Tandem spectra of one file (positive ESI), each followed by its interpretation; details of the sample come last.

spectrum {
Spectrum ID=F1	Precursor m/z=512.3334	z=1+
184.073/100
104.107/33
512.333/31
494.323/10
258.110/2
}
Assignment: Losses from the precursor: H2O to 494.323. A weak lead: LPC 16:0;O, C24H50NO8P, [M+H]+. (p = 0.99). tR 212 s.

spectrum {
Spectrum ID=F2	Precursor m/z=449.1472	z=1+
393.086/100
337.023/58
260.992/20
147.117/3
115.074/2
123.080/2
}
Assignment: Losses from the precursor: C4H8 to 393.086. Formula candidates: C20H25N4O6S+ 0.72. The first would be C20H24N4O6S as [M+H]+. Under C20H25N4O6S+: fragments: 393.086 C16H17N4O6S+, 337.023 C12H9N4O6S+, 260.992 C6H5N4O6S+. tR 186 s.

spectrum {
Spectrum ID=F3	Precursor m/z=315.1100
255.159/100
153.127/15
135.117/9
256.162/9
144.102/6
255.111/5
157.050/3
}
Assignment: Small ions: 153.127 C10H17O+, 144.102 C7H14NO2+, 135.117 C10H15+. tR 181 s.

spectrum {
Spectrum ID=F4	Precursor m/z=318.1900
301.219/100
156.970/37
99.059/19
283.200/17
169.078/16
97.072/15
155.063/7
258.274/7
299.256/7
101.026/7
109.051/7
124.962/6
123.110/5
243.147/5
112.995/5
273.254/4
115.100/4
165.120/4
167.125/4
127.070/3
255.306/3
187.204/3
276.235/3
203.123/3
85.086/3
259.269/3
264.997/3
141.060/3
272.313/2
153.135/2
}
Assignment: Ion formula C15H28NO6+; adduct and structure open. A better scan would help confirm this. Much of the strong signal is not assigned to this ion. tR 209 s.

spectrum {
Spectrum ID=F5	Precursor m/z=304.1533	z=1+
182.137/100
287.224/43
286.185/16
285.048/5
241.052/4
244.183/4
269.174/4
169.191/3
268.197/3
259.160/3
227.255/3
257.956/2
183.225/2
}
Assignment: Best ion formula, uncertain: C17H22NO4+. A better scan would help confirm this. Much of the strong signal is not assigned to this ion. tR 192 s.

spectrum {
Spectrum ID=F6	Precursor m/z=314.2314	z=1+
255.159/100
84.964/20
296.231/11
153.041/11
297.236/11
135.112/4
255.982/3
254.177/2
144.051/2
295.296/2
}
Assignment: Losses from the precursor: C3H9N to 255.159. Best ion formula, uncertain: C17H32NO4+. (p = 0.87). tR 186 s.

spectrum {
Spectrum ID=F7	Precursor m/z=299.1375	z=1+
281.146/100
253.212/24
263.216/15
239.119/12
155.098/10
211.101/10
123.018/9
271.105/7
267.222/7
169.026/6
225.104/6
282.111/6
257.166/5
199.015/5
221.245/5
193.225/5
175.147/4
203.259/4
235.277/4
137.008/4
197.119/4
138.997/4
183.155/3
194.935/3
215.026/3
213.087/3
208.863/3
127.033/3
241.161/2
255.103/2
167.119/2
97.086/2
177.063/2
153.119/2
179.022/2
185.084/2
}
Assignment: Best ion formula, uncertain: C17H19N2O3+. A better scan would help confirm this. Much of the strong signal is not assigned to this ion. tR 202 s.

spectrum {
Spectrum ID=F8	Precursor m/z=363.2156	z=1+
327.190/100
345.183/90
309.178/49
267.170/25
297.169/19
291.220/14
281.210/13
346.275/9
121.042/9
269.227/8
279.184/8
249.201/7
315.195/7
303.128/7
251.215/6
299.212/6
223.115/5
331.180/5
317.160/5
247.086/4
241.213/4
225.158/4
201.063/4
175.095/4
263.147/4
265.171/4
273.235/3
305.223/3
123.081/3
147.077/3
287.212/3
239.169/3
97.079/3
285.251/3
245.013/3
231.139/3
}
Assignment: Best ion formula, uncertain: C21H31O5+. A better scan would help confirm this. Much of the strong signal is not assigned to this ion. tR 180 s.

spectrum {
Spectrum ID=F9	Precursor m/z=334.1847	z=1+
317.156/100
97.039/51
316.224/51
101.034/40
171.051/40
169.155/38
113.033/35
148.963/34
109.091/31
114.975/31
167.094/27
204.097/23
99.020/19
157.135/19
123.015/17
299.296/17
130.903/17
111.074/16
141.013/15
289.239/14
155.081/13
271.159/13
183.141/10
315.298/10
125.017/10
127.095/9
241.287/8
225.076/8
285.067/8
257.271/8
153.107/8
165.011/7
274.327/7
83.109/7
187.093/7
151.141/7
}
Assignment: Ion formula C15H28NO7+; adduct and structure open. A better scan would help confirm this. Much of the strong signal is not assigned to this ion. tR 211 s.

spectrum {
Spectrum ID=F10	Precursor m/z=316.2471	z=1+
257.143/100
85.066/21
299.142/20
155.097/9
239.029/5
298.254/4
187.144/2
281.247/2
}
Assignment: Ion formula C17H34NO4+; adduct and structure open. A better scan would help confirm this. Much of the strong signal is not assigned to this ion. tR 205 s.

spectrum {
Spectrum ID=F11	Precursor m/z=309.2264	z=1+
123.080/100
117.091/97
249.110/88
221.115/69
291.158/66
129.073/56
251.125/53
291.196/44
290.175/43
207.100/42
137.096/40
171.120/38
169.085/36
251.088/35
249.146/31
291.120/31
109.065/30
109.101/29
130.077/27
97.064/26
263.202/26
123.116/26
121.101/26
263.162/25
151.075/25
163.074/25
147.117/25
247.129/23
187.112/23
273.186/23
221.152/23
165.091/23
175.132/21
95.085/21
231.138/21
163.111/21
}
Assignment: Best ion formula, uncertain: C15H33O6+. A better scan would help confirm this. tR 180 s.

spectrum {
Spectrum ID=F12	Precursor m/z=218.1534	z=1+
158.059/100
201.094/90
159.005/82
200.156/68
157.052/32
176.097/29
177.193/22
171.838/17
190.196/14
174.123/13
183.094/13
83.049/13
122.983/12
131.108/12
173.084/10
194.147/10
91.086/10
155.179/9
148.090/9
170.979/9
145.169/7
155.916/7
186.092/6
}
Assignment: Small ions: 83.049 C5H7O+. tR 215 s.

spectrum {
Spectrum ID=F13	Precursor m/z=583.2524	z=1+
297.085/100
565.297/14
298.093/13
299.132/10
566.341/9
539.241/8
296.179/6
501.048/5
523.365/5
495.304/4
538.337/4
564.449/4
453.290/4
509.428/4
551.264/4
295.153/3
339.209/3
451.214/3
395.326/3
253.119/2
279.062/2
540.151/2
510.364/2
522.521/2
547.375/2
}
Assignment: Best ion formula, uncertain: C33H35N4O6+. A better scan would help confirm this. tR 169 s.

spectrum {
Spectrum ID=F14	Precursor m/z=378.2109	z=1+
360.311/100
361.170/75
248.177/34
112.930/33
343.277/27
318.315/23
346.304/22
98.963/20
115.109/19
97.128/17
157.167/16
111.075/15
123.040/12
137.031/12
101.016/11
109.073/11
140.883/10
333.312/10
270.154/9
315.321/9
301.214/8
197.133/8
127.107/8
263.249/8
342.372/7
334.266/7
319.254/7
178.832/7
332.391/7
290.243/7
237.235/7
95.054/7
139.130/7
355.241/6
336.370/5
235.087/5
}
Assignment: Best ion formula, uncertain: C17H32NO8+. A better scan would help confirm this. Much of the strong signal is not assigned to this ion. tR 190 s.

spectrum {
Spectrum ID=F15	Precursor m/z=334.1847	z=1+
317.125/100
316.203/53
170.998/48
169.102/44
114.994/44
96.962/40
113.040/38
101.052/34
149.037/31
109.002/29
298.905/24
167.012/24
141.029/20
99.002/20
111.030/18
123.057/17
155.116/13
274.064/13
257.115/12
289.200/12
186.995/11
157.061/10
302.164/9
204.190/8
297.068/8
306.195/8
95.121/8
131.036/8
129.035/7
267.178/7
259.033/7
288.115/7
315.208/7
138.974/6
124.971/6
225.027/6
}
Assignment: Ion formula C15H28NO7+; adduct and structure open. A better scan would help confirm this. Much of the strong signal is not assigned to this ion. tR 189 s.

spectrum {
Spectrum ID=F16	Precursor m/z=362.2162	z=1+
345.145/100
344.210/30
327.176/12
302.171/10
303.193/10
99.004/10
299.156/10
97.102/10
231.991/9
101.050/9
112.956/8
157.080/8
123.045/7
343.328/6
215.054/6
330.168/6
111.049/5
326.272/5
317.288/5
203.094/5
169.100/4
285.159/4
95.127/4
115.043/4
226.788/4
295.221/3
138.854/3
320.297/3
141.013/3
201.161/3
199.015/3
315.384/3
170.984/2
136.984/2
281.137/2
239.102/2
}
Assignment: Ion formula C17H32NO7+; adduct and structure open. A better scan would help confirm this. Much of the strong signal is not assigned to this ion. tR 196 s.

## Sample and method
Instrument: LTQ Velos ETD
Run type: pooled QC
Method: LC-MS/MS lipidomics positive mode
Study: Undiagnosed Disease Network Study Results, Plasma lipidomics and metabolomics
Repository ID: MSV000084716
